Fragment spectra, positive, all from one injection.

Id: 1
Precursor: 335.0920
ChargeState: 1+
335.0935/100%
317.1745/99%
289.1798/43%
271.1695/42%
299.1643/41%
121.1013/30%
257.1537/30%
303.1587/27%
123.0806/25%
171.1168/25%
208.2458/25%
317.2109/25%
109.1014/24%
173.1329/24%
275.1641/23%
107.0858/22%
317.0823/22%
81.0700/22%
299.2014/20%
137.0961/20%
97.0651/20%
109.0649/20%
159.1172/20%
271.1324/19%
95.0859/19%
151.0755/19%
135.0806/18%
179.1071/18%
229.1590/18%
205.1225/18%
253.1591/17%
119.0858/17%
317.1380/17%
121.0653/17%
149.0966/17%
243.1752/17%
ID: Neutral losses: H2O to 317.0823. Best ion formula, uncertain: C20H15O5+. The call may need more than this one scan. Retention time: 16.1 min.

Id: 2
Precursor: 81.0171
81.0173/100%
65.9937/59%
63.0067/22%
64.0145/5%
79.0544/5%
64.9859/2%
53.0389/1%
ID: Neutral losses: H2O to 63.0067. No formula scored well. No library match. Retention time: 16.1 min.

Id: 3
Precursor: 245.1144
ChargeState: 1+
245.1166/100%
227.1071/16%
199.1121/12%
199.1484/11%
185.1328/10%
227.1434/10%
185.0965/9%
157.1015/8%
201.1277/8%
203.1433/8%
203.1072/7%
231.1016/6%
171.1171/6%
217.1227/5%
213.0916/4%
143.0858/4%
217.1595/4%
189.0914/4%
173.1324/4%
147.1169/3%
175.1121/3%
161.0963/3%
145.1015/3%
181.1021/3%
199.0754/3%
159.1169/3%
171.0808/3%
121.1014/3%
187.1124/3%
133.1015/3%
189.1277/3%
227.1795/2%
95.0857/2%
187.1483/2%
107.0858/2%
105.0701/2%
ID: The ion is C13H18NaO3+. Another ion of the same compound would help confirm this. Retention time: 16.1 min.

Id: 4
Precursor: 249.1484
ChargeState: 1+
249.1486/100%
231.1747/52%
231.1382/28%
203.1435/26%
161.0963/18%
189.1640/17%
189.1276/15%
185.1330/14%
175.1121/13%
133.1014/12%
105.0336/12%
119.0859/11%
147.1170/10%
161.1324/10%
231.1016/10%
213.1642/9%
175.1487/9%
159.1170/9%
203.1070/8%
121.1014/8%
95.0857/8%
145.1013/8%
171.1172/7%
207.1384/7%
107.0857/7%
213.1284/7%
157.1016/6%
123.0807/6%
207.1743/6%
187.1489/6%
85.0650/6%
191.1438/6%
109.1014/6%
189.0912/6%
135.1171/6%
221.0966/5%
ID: Neutral losses: H2O to 231.1382, CH2O2 to 203.1435, C2H4O2 to 189.1276, CH2O2 + H2O to 185.1330. Ion C15H21O3+, likely [M+H]+ of C15H20O3; structure open. Class: Prenol lipids. Estimated probability 0.93. Retention time: 16.1 min.

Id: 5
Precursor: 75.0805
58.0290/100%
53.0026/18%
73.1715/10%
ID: Ion C4H11O+, likely [M+H]+ of C4H10O; structure open. Retention time: 16.1 min.

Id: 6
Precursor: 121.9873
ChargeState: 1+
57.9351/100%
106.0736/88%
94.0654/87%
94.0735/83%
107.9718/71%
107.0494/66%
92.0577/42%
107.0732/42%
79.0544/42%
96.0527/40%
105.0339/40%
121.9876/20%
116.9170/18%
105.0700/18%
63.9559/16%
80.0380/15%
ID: No formula scored well. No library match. Retention time: 16.1 min.

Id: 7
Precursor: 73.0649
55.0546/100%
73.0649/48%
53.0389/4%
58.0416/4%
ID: Neutral losses: H2O to 55.0546. Ion C4H9O+, likely [M+H]+ of C4H8O; structure open. Class: Organooxygen compounds. Estimated probability 0.95. Retention time: 16.2 min.
Possible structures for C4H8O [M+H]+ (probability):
Butanone, CCC(C)=O: 0.47
2-methylpropanal, CC(C)C=O: 0.11
not listed: 0.42

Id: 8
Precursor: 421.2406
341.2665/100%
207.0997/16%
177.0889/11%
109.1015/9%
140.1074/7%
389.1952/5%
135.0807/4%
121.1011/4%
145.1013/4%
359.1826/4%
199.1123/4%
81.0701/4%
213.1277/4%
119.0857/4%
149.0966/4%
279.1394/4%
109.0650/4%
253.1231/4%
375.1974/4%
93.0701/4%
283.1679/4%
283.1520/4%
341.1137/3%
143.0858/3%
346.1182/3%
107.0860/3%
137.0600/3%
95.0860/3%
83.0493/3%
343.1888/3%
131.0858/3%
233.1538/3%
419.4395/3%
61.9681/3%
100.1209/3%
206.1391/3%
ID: The ion is C16H33N6O7+. A better scan would help confirm this. Retention time: 16.2 min.

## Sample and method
Acquired on: Q Exactive HF
Study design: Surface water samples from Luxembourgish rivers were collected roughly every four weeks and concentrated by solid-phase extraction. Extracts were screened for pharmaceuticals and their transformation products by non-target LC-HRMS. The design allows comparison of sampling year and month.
Material: river surface water
Setting: river, Luxembourg monitoring
Extract: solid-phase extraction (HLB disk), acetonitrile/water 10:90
Method: LC-HRMS Q Exactive HF, positive mode
Title: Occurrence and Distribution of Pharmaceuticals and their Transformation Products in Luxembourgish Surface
